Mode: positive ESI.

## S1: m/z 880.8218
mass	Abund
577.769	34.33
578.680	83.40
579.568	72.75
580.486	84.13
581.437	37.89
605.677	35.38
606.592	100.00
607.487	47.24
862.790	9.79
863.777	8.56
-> Ion formula probably C55H108NO6+. The selected precursor is its M+2 isotope peak. Eluted at 1712 s.

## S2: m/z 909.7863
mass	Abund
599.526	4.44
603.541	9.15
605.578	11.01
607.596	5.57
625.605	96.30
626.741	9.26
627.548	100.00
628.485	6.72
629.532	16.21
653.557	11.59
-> Composition C57H106NaO6+; not identified further. This scan alone may not settle the call. Eluted at 1718 s.

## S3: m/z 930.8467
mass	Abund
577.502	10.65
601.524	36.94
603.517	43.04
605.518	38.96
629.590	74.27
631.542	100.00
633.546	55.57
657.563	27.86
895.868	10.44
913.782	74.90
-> Composition C59H112NO6+; not identified further. Eluted at 1718 s.

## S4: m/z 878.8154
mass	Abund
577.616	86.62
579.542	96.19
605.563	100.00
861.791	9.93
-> Composition C55H108NO6+; not identified further. Eluted at 1720 s.

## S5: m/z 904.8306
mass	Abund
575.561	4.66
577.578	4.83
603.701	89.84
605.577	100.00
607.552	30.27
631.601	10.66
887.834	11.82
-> Ion formula probably C57H110NO6+. Eluted at 1721 s.

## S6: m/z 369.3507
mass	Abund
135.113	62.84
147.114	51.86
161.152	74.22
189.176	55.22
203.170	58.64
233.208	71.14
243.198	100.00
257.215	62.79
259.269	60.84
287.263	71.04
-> Ion formula probably C27H45+. This scan alone may not settle the call. Much of the strong signal is not assigned to this ion. Eluted at 1721 s.

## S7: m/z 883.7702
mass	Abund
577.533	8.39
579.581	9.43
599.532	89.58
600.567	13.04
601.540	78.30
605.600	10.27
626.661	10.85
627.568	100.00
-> C55H104NaO6+; most likely C55H104O6 as [M+Na]+. No structure assigned. Class: Glycerolipids. This scan alone may not settle the call. Eluted at 1724 s.
Fragment ions: m/z 577.533 C39H70NaO+; m/z 601.540 C36H73O6+

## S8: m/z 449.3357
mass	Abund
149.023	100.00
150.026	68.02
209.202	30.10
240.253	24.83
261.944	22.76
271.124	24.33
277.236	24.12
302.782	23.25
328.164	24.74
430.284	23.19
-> Ion formula probably C26H45N2O4+. Eluted at 1727 s.

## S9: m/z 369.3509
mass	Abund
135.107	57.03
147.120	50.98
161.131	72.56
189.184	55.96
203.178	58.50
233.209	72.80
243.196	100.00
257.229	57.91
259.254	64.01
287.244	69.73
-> Ion formula probably C27H45+. This scan alone may not settle the call. Much of the strong signal is not assigned to this ion. Eluted at 1731 s.

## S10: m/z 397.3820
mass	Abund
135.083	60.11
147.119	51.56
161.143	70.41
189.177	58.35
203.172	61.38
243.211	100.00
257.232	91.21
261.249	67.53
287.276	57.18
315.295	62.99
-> Ion formula probably C29H49+. Much of the strong signal is not assigned to this ion. Eluted at 1733 s.

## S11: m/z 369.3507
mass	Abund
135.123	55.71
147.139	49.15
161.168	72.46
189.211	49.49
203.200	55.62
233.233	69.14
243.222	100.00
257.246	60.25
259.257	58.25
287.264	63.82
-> Ion formula probably C27H45+. This scan alone may not settle the call. Much of the strong signal is not assigned to this ion. Eluted at 1741 s.

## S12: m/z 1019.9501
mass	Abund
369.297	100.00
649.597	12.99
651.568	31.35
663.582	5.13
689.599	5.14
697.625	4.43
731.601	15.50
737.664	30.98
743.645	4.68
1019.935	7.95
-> Ion formula probably C72H123O2+. This scan alone may not settle the call. Much of the strong signal is not assigned to this ion. Eluted at 1742 s.

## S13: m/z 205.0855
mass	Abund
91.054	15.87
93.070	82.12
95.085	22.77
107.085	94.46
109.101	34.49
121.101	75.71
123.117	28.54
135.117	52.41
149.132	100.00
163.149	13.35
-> Composition C12H13O3+; not identified further. Eluted at 1745 s.
Fragment ions: m/z 91.054 C7H7+; m/z 93.070 C7H9+; m/z 107.085 C8H11+ loss of C4H2O3; m/z 121.101 C9H13+ loss of C3O3

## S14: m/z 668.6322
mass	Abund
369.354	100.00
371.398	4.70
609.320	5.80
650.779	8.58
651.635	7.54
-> Composition C45H82NO2+; not identified further. Eluted at 1748 s.

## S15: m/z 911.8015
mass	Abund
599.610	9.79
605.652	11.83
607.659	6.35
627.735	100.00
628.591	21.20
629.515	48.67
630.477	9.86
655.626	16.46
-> Composition C57H108NaO6+; not identified further. This scan alone may not settle the call. Eluted at 1752 s.

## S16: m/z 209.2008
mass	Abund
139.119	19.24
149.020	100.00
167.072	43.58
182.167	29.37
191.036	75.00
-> Composition C13H25N2+; not identified further. This scan alone may not settle the call. Much of the strong signal is not assigned to this ion. Eluted at 1759 s.

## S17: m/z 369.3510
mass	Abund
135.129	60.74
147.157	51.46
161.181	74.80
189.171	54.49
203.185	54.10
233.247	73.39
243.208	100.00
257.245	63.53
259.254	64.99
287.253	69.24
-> Ion formula probably C27H45+. This scan alone may not settle the call. Much of the strong signal is not assigned to this ion. Eluted at 1762 s.

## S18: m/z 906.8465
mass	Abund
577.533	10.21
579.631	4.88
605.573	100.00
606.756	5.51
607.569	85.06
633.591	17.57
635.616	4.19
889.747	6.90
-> Composition C57H112NO6+; not identified further. This scan alone may not settle the call. Eluted at 1764 s.

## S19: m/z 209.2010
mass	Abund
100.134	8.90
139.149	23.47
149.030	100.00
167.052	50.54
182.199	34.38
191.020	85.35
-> Composition C13H25N2+; not identified further. This scan alone may not settle the call. Much of the strong signal is not assigned to this ion. Eluted at 1769 s.

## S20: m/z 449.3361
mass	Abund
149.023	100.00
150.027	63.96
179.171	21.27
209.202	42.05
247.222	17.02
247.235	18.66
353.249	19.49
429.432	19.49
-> Ion formula probably C26H45N2O4+. Eluted at 1769 s.

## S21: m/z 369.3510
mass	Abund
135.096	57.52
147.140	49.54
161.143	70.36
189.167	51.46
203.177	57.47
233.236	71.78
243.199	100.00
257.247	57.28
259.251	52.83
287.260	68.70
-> Ion formula probably C27H45+. This scan alone may not settle the call. Much of the strong signal is not assigned to this ion. Eluted at 1778 s.

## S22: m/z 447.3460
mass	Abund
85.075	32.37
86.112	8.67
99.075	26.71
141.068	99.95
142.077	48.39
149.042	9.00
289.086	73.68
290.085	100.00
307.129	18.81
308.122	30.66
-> Ion formula probably C28H47O4+. This scan alone may not settle the call. Much of the strong signal is not assigned to this ion. Eluted at 1779 s.

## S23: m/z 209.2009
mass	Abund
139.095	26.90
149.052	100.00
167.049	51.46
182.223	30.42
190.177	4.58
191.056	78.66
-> Composition C13H25N2+; not identified further. This scan alone may not settle the call. Much of the strong signal is not assigned to this ion. Eluted at 1783 s.

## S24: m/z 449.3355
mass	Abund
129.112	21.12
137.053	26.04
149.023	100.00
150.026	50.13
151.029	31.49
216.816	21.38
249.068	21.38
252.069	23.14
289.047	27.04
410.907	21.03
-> Ion formula probably C26H45N2O4+. This scan alone may not settle the call. Eluted at 1791 s.

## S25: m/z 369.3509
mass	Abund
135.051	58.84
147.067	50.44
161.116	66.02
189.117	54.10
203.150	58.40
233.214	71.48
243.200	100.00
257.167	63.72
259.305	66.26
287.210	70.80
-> Ion formula probably C27H45+. This scan alone may not settle the call. Much of the strong signal is not assigned to this ion. Eluted at 1793 s.

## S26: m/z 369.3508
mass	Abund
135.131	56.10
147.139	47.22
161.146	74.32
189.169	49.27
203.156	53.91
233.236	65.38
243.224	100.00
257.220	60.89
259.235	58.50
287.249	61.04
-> Ion formula probably C27H45+. This scan alone may not settle the call. Much of the strong signal is not assigned to this ion. Eluted at 1801 s.

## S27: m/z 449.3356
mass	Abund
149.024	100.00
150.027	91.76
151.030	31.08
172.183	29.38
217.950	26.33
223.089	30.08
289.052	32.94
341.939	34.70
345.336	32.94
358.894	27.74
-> Ion formula probably C26H45N2O4+. This scan alone may not settle the call. Eluted at 1804 s.

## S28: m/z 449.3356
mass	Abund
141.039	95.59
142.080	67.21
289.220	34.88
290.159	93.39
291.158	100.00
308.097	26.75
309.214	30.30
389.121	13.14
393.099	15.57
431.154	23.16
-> Ion formula probably C26H45N2O4+. This scan alone may not settle the call. Much of the strong signal is not assigned to this ion. Eluted at 1805 s.

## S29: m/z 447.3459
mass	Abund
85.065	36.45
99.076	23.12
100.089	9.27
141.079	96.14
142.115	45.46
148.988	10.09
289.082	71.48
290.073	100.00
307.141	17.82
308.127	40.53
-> Ion formula probably C28H47O4+. Much of the strong signal is not assigned to this ion. Eluted at 1806 s.

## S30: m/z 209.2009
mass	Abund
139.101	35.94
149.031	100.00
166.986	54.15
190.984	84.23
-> Composition C13H25N2+; not identified further. This scan alone may not settle the call. Much of the strong signal is not assigned to this ion. Eluted at 1807 s.

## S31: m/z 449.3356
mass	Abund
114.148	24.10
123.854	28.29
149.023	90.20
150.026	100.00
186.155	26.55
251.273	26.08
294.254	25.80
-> Ion formula probably C26H45N2O4+. This scan alone may not settle the call. Eluted at 1816 s.

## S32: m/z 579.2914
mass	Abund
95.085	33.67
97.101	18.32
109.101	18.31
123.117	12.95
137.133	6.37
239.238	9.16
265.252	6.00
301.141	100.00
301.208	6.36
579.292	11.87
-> Ion formula probably C32H44NaO8+. Eluted at 1818 s.
Fragment ions: m/z 95.085 C7H11+; m/z 97.101 C7H13+; m/z 109.101 C8H13+; m/z 123.117 C9H15+; m/z 137.133 C10H17+; m/z 265.252 C18H33O+; m/z 301.141 C16H22NaO4+; m/z 579.292 C32H44NaO8+ (precursor)

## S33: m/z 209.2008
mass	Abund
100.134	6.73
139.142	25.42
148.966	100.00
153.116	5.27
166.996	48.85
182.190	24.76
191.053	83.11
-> Likely siloxane background ion. This scan alone may not settle the call. Eluted at 1820 s.

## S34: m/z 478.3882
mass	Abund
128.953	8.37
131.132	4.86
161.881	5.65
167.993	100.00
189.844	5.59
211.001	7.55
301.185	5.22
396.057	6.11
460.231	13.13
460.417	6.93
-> Ion formula probably C29H52NO4+. This scan alone may not settle the call. Much of the strong signal is not assigned to this ion. Eluted at 1823 s.

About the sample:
Organism: Homo sapiens
Extract: modified Folch chloroform/methanol
Method: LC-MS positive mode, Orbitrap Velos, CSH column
Material: plasma
Study: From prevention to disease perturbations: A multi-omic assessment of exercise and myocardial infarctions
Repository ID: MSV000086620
